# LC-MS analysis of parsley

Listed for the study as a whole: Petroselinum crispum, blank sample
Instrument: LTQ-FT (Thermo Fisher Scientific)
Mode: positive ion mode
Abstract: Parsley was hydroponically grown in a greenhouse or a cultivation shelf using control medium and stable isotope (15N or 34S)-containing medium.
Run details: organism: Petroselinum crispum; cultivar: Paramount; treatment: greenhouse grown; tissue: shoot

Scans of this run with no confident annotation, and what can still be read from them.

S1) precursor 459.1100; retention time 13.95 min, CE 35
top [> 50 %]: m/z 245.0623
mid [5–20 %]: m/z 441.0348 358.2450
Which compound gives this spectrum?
No formula scored well. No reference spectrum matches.

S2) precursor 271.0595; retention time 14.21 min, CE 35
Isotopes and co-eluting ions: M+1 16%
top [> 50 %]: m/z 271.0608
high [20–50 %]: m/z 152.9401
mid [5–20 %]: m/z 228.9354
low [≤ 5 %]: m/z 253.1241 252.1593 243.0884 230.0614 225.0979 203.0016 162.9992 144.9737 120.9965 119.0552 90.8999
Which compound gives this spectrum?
Tentative composition C15H11O5+. A better scan would help confirm this.

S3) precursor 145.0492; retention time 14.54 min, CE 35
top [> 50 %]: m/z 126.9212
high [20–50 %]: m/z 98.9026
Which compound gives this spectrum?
Tentative composition C6H9O4+. A better scan would help confirm this. Some main peaks are unassigned, so the spectrum may be mixed.

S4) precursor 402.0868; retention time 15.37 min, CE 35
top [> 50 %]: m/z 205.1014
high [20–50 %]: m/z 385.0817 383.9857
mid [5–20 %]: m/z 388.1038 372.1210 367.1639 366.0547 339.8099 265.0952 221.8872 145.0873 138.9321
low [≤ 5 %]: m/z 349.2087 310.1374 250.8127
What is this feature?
Ranked ion formulas (unconfirmed): C15H20F3KN3O2S+ 0.97. The first would be C15H20F3N3O2S as [M+K]+. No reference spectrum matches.

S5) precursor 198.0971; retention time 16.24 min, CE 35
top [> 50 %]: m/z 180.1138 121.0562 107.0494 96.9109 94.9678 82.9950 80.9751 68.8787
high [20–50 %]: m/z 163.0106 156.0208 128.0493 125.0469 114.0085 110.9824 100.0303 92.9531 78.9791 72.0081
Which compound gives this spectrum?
No formula scored well. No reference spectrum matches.

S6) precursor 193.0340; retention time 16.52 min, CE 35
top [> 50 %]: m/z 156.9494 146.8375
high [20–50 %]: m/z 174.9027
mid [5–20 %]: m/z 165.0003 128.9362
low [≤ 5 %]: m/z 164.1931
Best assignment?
Likely inorganic or metal-containing ion. (p = 0.65) The spectrum may be mixed.

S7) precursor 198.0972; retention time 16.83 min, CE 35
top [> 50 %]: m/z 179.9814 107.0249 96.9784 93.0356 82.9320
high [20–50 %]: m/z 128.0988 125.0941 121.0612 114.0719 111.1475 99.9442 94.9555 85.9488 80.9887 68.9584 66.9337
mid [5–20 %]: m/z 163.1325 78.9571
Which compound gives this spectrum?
No formula scored well. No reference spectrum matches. The spectrum may be mixed.

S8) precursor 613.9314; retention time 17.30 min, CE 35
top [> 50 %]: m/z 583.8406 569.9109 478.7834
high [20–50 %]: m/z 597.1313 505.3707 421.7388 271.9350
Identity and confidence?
Likely inorganic or metal-containing ion. (p = 0.65) The spectrum may be mixed.

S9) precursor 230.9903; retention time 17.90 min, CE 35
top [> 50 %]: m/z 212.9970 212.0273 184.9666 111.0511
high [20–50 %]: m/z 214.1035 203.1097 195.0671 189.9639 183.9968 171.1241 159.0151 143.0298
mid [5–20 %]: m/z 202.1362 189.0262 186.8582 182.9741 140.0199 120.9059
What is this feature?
No formula scored well. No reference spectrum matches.

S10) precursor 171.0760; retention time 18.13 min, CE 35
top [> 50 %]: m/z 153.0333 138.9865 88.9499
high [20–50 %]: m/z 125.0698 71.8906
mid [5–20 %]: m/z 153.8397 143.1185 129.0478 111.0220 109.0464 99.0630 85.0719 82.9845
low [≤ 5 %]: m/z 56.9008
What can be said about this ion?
Losses from the precursor: CH2O2 to 125.0698. No formula scored well. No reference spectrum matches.

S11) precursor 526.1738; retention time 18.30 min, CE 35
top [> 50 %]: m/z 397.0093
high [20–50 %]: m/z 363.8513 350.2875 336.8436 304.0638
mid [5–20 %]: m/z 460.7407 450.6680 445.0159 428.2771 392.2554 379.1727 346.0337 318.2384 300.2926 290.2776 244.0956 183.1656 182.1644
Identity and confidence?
Ranked ion formulas (unconfirmed): C26H29N3O7P+ 0.11. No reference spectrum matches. The spectrum may be mixed.

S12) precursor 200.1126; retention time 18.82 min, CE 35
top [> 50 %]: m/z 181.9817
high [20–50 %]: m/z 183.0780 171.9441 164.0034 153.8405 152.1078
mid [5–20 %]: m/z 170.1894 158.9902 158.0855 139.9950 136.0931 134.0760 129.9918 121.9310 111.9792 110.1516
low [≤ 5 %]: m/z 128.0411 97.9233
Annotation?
Tentative composition C6H18NO6+. Another ion of the same compound would help confirm this. Some main peaks are unassigned, so the spectrum may be mixed. The spectrum may be mixed.

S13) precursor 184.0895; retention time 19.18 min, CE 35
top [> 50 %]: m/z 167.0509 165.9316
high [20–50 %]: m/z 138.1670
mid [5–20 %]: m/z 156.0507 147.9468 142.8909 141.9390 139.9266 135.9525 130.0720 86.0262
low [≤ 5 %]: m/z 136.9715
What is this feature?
Tentative composition C6H15O6+. What was isolated is the M+1 isotope of that ion. The spectrum may be mixed.

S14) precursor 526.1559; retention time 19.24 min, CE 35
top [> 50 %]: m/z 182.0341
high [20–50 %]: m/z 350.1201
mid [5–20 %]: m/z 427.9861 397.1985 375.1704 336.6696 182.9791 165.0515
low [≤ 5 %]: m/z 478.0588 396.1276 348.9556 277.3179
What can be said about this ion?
Ranked ion formulas (unconfirmed): C20H30N3NaO10P+ 0.16. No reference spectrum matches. The spectrum may be mixed.

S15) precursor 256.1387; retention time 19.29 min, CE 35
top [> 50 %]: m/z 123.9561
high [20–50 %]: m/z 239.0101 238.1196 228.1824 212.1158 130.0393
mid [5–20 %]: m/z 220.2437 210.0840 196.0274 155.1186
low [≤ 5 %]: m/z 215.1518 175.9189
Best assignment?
No formula scored well. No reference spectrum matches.

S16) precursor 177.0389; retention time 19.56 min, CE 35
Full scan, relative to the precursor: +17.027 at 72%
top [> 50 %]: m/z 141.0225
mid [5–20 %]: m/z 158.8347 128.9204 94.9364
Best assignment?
C6H9O6+; most likely C6H8O6 as [M+H]+. No structure assigned. Some main peaks are unassigned, so the spectrum may be mixed.

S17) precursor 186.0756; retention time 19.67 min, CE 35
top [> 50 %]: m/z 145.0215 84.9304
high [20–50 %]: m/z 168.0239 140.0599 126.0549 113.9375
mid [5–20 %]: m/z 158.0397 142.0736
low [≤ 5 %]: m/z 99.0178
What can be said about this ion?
Losses from the precursor: C2H4O2 to 126.0549. No formula scored well. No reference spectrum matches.

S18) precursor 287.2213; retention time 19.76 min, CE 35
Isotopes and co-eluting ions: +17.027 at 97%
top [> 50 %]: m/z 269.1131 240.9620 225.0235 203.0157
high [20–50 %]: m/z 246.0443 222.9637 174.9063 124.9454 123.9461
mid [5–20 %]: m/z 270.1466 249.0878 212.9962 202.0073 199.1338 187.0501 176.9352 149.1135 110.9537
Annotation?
Tentative composition C16H31O4+. Some main peaks are unassigned, so the spectrum may be mixed.

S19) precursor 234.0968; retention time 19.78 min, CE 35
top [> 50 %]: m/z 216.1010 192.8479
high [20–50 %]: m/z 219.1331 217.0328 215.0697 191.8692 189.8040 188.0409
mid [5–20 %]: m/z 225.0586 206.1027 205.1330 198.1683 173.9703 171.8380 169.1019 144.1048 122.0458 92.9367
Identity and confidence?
Losses from the precursor: CO to 206.1027. No formula scored well. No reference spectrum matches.

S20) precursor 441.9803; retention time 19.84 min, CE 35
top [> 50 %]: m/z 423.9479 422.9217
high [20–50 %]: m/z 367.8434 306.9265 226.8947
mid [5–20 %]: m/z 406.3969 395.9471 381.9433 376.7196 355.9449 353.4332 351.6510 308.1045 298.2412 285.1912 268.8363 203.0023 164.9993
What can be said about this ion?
Likely inorganic or metal-containing ion. (p = 0.65) The spectrum may be mixed.

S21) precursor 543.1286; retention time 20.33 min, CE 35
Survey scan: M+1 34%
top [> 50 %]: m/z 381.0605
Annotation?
Ranked ion formulas (unconfirmed): C30H23O10+ 0.67. The first would be C30H22O10 as [M+H]+. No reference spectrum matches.

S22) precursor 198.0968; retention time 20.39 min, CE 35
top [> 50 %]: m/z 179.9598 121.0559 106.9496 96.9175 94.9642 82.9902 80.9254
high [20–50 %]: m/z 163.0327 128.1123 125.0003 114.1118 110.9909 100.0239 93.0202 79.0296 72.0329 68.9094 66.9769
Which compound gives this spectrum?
No formula scored well. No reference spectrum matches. The spectrum may be mixed.

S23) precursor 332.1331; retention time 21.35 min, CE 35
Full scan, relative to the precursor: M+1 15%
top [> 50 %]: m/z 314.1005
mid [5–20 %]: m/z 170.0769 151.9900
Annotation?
Ranked ion formulas (unconfirmed): C16H21F2KN3+ 0.86. The first would be C16H21F2N3 as [M+K]+. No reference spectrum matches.

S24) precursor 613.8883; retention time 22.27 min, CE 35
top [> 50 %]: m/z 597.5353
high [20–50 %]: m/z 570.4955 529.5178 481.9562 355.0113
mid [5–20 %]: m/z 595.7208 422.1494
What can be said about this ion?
Likely inorganic or metal-containing ion. (p = 0.65) The spectrum may be mixed.

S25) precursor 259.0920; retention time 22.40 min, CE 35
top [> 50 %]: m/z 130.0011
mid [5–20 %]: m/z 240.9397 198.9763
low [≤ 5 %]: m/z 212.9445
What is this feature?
Ranked ion formulas (unconfirmed): C10H15N2O6+ 0.20. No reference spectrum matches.
